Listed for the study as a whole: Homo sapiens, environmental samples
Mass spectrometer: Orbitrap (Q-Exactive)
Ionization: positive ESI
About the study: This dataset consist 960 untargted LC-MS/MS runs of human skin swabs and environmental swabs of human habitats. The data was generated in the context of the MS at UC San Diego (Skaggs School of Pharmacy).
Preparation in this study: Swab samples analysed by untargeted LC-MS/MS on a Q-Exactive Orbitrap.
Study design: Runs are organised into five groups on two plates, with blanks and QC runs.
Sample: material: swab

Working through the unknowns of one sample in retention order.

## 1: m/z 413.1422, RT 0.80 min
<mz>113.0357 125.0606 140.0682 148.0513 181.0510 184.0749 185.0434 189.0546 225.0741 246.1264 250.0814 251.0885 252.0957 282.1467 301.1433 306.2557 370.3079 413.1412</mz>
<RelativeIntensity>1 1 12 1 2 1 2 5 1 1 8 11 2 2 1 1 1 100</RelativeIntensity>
<label>"" "C7H9O2+" "" "" "" "" "" "C11H9O3+" "C9H14NaO5+" "" "C11H15NaO5+•" "C11H16NaO5+" "" "C15H22O5+•" "" "" "" "C17H26NaO10+ (precursor)"</label>
Result: Likely formula C17H26O10 ([M+Na]+, ion C17H26NaO10+).
Structure candidates for C17H26O10 [M+Na]+, most likely first: COc1cc(CC(O)CO)cc(OC)c1OC1OC(CO)C(O)C(O)C1O 48%; not listed 52%

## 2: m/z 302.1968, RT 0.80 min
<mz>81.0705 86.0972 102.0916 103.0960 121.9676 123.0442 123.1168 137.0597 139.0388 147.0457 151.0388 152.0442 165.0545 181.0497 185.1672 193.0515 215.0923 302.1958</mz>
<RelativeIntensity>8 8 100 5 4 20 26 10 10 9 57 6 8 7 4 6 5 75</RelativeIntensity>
<label>"C6H9+" "C5H12N+" "C5H12NO+" "" "" "C7H7O2+" "C9H15+" "C8H9O2+" "C7H7O3+" "" "C8H7O3+" "" "C9H9O3+" "" "" "" "C10H15O5+" "C15H28NO5+ (precursor)"</label>
Result: Tentatively CC1(C)CC(OC(=O)CCC(=O)O)CC(C)(C)N1CCO (C15H27NO5, [M+H]+).
Structure candidates for C15H27NO5 [M+H]+, most likely first: CC1(C)CC(OC(=O)CCC(=O)O)CC(C)(C)N1CCO 70%; not listed 30%

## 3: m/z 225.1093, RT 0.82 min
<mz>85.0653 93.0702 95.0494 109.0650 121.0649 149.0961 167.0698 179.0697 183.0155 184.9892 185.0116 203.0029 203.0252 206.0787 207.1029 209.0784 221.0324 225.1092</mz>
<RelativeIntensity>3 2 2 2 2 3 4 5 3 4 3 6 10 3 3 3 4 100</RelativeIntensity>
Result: Ion formula probably C10H18NaO4+. This scan alone may not settle the call.

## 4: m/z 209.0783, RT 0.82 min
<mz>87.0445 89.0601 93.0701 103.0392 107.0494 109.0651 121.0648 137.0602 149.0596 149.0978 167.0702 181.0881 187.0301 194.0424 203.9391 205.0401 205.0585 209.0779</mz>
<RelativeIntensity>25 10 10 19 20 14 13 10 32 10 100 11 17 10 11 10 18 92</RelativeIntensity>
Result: Low-mass fragments fit 137.0602 C8H9O2+, 109.0651 C7H9O+, 103.0392 C4H7O3+, 93.0701 C7H9+, 89.0601 C4H9O2+, 87.0445 C4H7O2+.

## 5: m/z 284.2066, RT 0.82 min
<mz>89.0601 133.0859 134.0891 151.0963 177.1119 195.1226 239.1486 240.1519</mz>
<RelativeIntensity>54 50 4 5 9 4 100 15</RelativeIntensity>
<label>"C4H9O2+" "C6H13O3+" "" "C6H15O4+" "" "" "C10H23O6+" ""</label>
Result: Tentatively 3,6,9,12,15-Pentaoxaheptadecan-1-ol, CCOCCOCCOCCOCCOCCO (C12H26O6, [M+NH4]+). Class: Organooxygen compounds.
Structure candidates for C12H26O6 [M+NH4]+, most likely first: 3,6,9,12,15-Pentaoxaheptadecan-1-ol, CCOCCOCCOCCOCCOCCO 55%; not listed 45%

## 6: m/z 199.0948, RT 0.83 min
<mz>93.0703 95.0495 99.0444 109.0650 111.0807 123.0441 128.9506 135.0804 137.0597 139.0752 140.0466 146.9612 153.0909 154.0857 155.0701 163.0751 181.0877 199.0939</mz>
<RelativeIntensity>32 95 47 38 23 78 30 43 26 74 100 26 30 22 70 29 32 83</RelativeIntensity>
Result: Mass differences fit 2 H2O to 163.0751. Low-mass fragments fit 155.0701 C8H11O3+, 135.0804 C9H11O+, 123.0441 C7H7O2+, 111.0807 C7H11O+, 109.0650 C7H9O+.

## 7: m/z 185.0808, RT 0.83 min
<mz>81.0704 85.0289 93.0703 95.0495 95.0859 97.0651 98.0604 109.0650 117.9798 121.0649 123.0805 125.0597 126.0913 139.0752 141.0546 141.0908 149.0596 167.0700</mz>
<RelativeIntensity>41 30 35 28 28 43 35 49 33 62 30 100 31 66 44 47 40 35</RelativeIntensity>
<label>"C6H9+" "C4H5O2+" "C7H9+" "C6H7O+" "C7H11+" "C6H9O+" "" "C7H9O+" "" "C8H9O+" "" "C7H9O2+" "" "C8H11O2+" "C7H9O3+" "C8H13O2+" "C9H9O2+" "C9H11O3+"</label>
Result: Likely formula C9H12O4 ([M+H]+, ion C9H13O4+).

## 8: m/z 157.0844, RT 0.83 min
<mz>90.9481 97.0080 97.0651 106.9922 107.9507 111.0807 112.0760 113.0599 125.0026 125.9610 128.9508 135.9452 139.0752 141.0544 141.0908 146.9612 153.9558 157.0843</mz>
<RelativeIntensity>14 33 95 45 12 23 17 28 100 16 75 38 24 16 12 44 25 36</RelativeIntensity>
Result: Low-mass fragments fit 141.0908 C8H13O2+, 141.0544 C7H9O3+, 113.0599 C6H9O2+, 112.0760 C6H10NO+, 111.0807 C7H11O+, 97.0651 C6H9O+.

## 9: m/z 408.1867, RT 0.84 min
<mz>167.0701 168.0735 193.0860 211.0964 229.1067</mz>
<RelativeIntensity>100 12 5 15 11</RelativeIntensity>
<label>"C9H11O3+" "" "C11H13O3+" "C11H15O4+" "C11H17O5+"</label>
Result: Tentatively COc1cc(CC(O)CO)cc(OC)c1OC1OC(CO)C(O)C(O)C1O or a related isomer (C17H26O10, [M+NH4]+).
Structure candidates for C17H26O10 [M+NH4]+, most likely first: COc1cc(CC(O)CO)cc(OC)c1OC1OC(CO)C(O)C(O)C1O 53%; Todatriol glucoside, COc1cc(CC(O)COC2OC(CO)C(O)C(O)C2O)cc(O)c1OC 10%; COc1cc(CC(O)COC2OC(CO)C(O)C(O)C2O)cc(OC)c1O 6%; not listed 31%

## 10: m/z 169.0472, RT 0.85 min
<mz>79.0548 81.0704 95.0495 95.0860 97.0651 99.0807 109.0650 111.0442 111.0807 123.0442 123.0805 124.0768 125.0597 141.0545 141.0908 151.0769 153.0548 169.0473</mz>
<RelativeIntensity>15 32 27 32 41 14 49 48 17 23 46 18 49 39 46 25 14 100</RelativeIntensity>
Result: Ion formula probably C6H10NaO4+. This scan alone may not settle the call.

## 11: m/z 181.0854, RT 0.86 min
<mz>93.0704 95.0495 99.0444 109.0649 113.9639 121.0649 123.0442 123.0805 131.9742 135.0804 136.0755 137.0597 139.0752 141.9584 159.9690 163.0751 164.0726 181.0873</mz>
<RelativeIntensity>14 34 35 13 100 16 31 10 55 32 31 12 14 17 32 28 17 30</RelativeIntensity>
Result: Ion formula probably C10H13O3+.

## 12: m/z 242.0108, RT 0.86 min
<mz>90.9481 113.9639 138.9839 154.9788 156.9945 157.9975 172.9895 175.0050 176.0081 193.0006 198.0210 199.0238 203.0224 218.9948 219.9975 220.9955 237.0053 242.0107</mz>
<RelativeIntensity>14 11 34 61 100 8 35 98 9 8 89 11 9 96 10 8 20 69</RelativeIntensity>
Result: Reads as iron adduct ion (FeC8H12NO4+).

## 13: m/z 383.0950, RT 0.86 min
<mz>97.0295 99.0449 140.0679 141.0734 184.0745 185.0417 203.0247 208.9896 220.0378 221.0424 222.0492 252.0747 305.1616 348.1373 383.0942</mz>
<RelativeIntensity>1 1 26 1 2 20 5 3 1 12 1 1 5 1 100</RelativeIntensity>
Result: Composition C15H20NaO10+; not identified further.

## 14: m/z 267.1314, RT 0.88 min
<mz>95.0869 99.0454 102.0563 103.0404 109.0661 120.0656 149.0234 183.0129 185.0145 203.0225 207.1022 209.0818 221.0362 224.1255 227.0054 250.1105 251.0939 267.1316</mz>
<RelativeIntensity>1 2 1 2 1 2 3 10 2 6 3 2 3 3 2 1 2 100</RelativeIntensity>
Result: Composition C11H20N2NaO4+; not identified further. This ion alone may not settle the call.

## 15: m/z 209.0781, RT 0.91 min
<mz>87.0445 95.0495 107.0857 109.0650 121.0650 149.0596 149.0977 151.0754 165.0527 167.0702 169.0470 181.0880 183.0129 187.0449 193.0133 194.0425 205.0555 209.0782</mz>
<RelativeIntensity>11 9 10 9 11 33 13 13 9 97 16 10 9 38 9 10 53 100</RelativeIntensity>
<label>"C4H7O2+" "C6H7O+" "C8H11+" "C7H9O+" "C8H9O+" "C9H9O2+" "" "C9H11O2+" "C7H10NaO3+" "C9H11O3+" "C6H10NaO4+" "" "" "" "" "" "" "C9H14NaO4+ (precursor)"</label>
Result: Likely formula C9H14O4 ([M+Na]+, ion C9H14NaO4+). This ion alone may not settle the call.

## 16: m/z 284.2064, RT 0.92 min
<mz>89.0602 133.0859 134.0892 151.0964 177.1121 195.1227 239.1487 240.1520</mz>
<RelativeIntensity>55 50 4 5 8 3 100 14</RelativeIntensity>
<label>"C4H9O2+" "C6H13O3+" "" "C6H15O4+" "" "" "C10H23O6+" ""</label>
Result: Tentatively 3,6,9,12,15-Pentaoxaheptadecan-1-ol, CCOCCOCCOCCOCCOCCO (C12H26O6, [M+NH4]+).
Structure candidates for C12H26O6 [M+NH4]+, most likely first: 3,6,9,12,15-Pentaoxaheptadecan-1-ol, CCOCCOCCOCCOCCOCCO 55%; not listed 45%

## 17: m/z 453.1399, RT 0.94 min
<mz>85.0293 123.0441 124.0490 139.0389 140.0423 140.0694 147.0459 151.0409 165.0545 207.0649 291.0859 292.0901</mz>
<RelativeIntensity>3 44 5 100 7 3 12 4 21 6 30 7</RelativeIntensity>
<label>"" "C7H7O2+" "" "C7H7O3+" "" "" "" "" "C9H9O3+" "C11H11O4+" "C15H15O6+" ""</label>
Result: Tentatively Catechin 7-O-glucopyranoside, OCC1OC(Oc2cc(O)c3c(c2)OC(c2ccc(O)c(O)c2)C(O)C3)C(O)C(O)C1O or a related isomer (C21H24O11, [M+H]+).
Structure candidates for C21H24O11 [M+H]+, most likely first: Catechin 7-O-glucopyranoside, OCC1OC(Oc2cc(O)c3c(c2)OC(c2ccc(O)c(O)c2)C(O)C3)C(O)C(O)C1O 50%; Catechin-5-O-glucoside, OCC1OC(Oc2cc(O)cc3c2CC(O)C(c2ccc(O)c(O)c2)O3)C(O)C(O)C1O 17%; Catechin 4'-O-glucopyranoside, OCC1OC(Oc2ccc(C3Oc4cc(O)cc(O)c4CC3O)cc2O)C(O)C(O)C1O 7%; Catechin 3'-glucoside, OCC1OC(Oc2cc(C3Oc4cc(O)cc(O)c4CC3O)ccc2O)C(O)C(O)C1O 5%; not listed 21%

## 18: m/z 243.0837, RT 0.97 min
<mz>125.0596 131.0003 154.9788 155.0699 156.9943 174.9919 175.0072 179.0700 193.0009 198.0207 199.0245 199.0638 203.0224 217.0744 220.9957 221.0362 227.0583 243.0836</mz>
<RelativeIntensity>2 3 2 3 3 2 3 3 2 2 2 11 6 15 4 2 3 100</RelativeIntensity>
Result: Composition C9H16NaO6+; not identified further. This ion alone may not settle the call.

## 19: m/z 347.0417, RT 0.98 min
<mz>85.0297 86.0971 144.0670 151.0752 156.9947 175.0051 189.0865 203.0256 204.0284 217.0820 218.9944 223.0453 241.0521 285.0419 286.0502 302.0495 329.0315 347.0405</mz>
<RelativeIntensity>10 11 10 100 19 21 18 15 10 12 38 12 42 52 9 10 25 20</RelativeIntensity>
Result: Mass differences fit H2O to 329.0315. Low-mass fragments fit 86.0971 C5H12N+.

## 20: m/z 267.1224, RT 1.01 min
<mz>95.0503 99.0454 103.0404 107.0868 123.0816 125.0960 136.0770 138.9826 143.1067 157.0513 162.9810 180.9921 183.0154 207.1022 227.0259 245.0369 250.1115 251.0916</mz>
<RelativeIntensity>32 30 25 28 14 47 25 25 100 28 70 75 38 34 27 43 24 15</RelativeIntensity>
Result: Mass differences fit C2H4O2 to 207.1022. Low-mass fragments fit 143.1067 C8H15O2+.

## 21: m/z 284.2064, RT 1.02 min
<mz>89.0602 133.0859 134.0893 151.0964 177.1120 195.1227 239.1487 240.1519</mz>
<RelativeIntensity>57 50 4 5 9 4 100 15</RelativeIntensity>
<label>"C4H9O2+" "C6H13O3+" "" "C6H15O4+" "" "" "C10H23O6+" ""</label>
Result: Tentatively 3,6,9,12,15-Pentaoxaheptadecan-1-ol, CCOCCOCCOCCOCCOCCO (C12H26O6, [M+NH4]+).
Structure candidates for C12H26O6 [M+NH4]+, most likely first: 3,6,9,12,15-Pentaoxaheptadecan-1-ol, CCOCCOCCOCCOCCOCCO 55%; not listed 45%

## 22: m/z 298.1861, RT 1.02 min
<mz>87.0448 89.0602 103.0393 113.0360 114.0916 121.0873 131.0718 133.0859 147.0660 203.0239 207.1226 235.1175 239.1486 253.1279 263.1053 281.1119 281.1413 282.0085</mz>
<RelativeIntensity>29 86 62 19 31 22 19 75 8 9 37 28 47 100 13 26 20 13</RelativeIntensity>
<label>"C4H7O2+" "C4H9O2+" "C4H7O3+" "" "" "" "" "C6H13O3+" "C6H11O4+" "" "C9H19O5+" "C10H19O6+" "C10H23O6+" "C10H21O7+" "" "" "" ""</label>
Result: Ion formula probably C12H28NO7+.

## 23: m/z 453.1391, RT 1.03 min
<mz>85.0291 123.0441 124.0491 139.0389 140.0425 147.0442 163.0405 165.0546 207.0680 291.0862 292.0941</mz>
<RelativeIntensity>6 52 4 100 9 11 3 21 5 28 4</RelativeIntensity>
<label>"C4H5O2+" "C7H7O2+" "" "C7H7O3+" "" "C9H7O2+" "" "C9H9O3+" "" "C15H15O6+" ""</label>
Result: Tentatively Catechin 7-O-glucopyranoside, OCC1OC(Oc2cc(O)c3c(c2)OC(c2ccc(O)c(O)c2)C(O)C3)C(O)C(O)C1O or a related isomer (C21H24O11, [M+H]+). Class: Flavonoids.
Structure candidates for C21H24O11 [M+H]+, most likely first: Catechin 7-O-glucopyranoside, OCC1OC(Oc2cc(O)c3c(c2)OC(c2ccc(O)c(O)c2)C(O)C3)C(O)C(O)C1O 50%; Catechin-5-O-glucoside, OCC1OC(Oc2cc(O)cc3c2CC(O)C(c2ccc(O)c(O)c2)O3)C(O)C(O)C1O 17%; Catechin 4'-O-glucopyranoside, OCC1OC(Oc2ccc(C3Oc4cc(O)cc(O)c4CC3O)cc2O)C(O)C(O)C1O 7%; Catechin 3'-glucoside, OCC1OC(Oc2cc(C3Oc4cc(O)cc(O)c4CC3O)ccc2O)C(O)C(O)C1O 5%; not listed 21%

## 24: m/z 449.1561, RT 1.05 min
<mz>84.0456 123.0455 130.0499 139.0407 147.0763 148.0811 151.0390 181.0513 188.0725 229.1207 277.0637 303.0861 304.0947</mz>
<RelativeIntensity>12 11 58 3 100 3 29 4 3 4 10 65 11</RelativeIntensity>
<label>"" "" "C5H8NO3+" "" "C5H11N2O3+" "" "C8H7O3+" "" "" "" "" "C16H15O6+" "C16H16O6+•"</label>
Result: Likely formula C21H24N2O9 ([M+H]+, ion C21H25N2O9+).
Structure candidates for C21H24N2O9 [M+H]+, most likely first: NC(=O)CCC(NCc1c(O)cc(O)c2c1OC(c1ccc(O)c(O)c1)C(O)C2)C(=O)O (in silico) 15%; not listed 85%

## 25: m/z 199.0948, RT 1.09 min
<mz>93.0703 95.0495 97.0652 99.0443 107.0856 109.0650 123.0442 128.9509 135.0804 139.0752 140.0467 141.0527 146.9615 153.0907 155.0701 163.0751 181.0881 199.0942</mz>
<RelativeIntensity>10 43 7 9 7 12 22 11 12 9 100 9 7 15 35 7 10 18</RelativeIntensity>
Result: Ion formula probably C8H16NaO4+. This ion alone may not settle the call.
